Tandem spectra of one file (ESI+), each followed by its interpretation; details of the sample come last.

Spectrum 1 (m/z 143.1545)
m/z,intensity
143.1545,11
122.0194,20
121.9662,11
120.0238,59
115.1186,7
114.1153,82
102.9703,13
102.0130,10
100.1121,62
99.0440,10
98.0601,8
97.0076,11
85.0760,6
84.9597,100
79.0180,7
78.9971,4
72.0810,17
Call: Likely formula C8H18N2 ([M+H]+, ion C8H19N2+). Much of the strong signal is not assigned to this ion. It comes off at 3.4 min.

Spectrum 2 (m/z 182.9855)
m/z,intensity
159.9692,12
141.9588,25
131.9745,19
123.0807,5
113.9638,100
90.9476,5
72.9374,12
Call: Likely inorganic or metal-containing ion. Estimated probability 0.80. It comes off at 3.4 min.

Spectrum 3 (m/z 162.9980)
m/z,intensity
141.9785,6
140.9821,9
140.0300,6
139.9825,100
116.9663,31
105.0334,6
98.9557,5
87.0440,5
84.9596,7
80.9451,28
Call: Likely inorganic or metal-containing ion. Estimated probability 0.80. It comes off at 3.4 min.

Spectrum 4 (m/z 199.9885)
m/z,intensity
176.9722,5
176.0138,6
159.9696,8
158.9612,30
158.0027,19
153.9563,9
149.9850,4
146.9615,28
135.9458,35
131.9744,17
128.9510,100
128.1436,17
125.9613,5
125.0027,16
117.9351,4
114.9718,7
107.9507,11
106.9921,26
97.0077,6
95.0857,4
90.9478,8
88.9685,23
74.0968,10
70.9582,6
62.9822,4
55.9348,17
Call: Likely inorganic or metal-containing ion. Estimated probability 0.80. It comes off at 3.4 min.

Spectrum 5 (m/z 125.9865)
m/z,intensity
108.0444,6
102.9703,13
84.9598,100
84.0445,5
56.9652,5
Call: Reads as calcium adduct ion (CaC3H4NO2+). Estimated probability 0.65. It comes off at 3.4 min.

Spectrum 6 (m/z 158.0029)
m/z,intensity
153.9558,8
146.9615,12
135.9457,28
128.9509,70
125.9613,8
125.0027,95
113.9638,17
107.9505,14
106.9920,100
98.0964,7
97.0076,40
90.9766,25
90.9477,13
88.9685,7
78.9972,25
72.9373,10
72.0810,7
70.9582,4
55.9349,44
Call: No confident formula. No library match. It comes off at 3.4 min.

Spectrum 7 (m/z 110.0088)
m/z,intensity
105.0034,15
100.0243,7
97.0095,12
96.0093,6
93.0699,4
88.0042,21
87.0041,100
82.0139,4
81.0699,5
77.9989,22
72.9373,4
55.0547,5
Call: Reads as magnesium adduct ion (MgC3H4NO2+). Estimated probability 0.94. It comes off at 3.4 min.

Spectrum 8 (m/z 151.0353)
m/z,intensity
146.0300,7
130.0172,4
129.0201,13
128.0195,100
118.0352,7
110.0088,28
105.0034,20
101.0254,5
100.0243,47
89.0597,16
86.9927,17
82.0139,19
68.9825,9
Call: Reads as magnesium adduct ion (MgC5H7N2O2+). Estimated probability 0.79. It comes off at 3.4 min.

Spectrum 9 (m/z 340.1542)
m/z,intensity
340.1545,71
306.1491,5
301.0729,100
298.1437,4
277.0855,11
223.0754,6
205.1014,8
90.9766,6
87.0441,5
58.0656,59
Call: Best ion formula, uncertain: C20H22NO4+. It comes off at 3.5 min.

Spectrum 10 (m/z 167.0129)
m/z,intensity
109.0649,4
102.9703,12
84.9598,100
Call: Likely inorganic or metal-containing ion. Estimated probability 0.80. It comes off at 3.5 min.

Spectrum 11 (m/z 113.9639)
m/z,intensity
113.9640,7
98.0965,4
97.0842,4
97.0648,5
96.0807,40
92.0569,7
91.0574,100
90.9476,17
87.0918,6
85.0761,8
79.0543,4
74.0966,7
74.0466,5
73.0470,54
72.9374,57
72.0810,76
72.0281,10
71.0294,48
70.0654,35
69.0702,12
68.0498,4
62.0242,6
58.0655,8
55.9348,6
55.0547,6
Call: No confident formula. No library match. It comes off at 3.5 min.

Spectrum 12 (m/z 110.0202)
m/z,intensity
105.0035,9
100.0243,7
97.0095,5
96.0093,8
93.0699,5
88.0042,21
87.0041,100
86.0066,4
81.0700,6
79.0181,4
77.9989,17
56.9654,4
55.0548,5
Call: Reads as magnesium adduct ion (MgC2H4N3O+). Estimated probability 0.91. It comes off at 3.5 min.

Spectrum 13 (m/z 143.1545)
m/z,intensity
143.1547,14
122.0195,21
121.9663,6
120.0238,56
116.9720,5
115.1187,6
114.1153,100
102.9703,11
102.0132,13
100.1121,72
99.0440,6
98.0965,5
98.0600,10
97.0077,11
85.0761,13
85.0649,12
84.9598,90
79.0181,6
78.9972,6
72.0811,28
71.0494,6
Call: Likely formula C8H18N2 ([M+H]+, ion C8H19N2+). It comes off at 3.6 min.

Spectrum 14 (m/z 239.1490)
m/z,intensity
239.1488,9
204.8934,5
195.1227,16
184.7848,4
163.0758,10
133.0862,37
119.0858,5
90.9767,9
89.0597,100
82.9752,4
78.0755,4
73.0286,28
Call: Tentatively pentaethylene glycol, OCCOCCOCCOCCOCCO (C10H22O6, [M+H]+). Estimated probability 0.67. It comes off at 3.6 min.
Annotated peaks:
  m/z 239.1488 precursor
  m/z 195.1227 C8H19O5+ (C2H4O lost)
  m/z 133.0862 C6H13O3+
  m/z 119.0858 C9H11+
  m/z 89.0597 C4H9O2+
  m/z 73.0286 C3H5O2+
Structure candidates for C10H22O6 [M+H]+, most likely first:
  pentaethylene glycol, OCCOCCOCCOCCOCCO (67%)
  not listed (33%)

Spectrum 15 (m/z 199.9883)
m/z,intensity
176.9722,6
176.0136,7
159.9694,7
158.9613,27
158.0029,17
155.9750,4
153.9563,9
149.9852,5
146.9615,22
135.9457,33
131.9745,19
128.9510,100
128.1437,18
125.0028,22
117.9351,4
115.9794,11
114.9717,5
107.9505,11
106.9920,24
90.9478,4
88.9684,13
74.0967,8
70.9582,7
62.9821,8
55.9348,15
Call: Likely inorganic or metal-containing ion. Estimated probability 0.80. It comes off at 3.6 min.

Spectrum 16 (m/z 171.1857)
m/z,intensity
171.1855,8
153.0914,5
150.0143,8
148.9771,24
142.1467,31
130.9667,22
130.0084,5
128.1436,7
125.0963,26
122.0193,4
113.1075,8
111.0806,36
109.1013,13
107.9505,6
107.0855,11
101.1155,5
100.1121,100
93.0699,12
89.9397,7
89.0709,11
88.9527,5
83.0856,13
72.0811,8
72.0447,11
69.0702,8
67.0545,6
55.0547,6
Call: Likely formula C10H22N2 ([M+H]+, ion C10H23N2+). Estimated probability 0.85. It comes off at 3.7 min.
Annotated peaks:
  m/z 171.1855 precursor
  m/z 128.1436 C8H18N+ (C2H5N lost)
  m/z 113.1075 C6H13N2+ (C4H10 lost)
  m/z 100.1121 C6H14N+ (C4H9N lost)
  m/z 93.0699 C7H9+ (C3H14N2 lost)
  m/z 83.0856 C6H11+ (C4H12N2 lost)
  m/z 72.0811 C4H10N+ (C6H13N lost)
  m/z 69.0702 C5H9+
  m/z 67.0545 C5H7+
  m/z 55.0547 C4H7+

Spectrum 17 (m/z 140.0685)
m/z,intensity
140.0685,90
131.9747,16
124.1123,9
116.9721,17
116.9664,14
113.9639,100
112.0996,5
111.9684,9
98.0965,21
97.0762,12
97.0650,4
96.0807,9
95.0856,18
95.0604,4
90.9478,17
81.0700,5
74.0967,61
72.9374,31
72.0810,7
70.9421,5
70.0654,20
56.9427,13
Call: By mass alone: 72.0810 C4H10N+, 70.0654 C4H8N+. Possible markers: 70.0654 (proline immonium). No confident formula. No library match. It comes off at 3.7 min.

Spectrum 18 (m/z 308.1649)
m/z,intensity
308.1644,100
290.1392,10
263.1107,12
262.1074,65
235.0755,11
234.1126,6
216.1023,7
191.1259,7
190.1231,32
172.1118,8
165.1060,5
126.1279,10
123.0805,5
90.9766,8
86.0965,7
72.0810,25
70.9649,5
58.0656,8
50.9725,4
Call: Best ion formula, uncertain: C20H22NO2+. Estimated probability 0.51. It comes off at 3.7 min.
Annotated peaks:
  m/z 308.1644 precursor
  m/z 235.0755 C16H11O2+ (C4H11N lost)
  m/z 216.1023 C13H14NO2+ (C7H8 lost)
  m/z 190.1231 C12H16NO+
  m/z 172.1118 C12H14N+
  m/z 126.1279 C8H16N+
  m/z 123.0805 C8H11O+
  m/z 86.0965 C5H12N+
  m/z 72.0810 C4H10N+
  m/z 58.0656 C3H8N+

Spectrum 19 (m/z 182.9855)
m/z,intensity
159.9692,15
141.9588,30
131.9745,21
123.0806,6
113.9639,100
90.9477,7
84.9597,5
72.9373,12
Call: Likely inorganic or metal-containing ion. Estimated probability 0.80. It comes off at 3.7 min.

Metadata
MS platform: Q Exactive
Study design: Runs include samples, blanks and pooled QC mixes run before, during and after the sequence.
Run type: pooled QC
Method: middle of sequence
Dataset: Laboratory UC Berkeley Metabolomics
MassIVE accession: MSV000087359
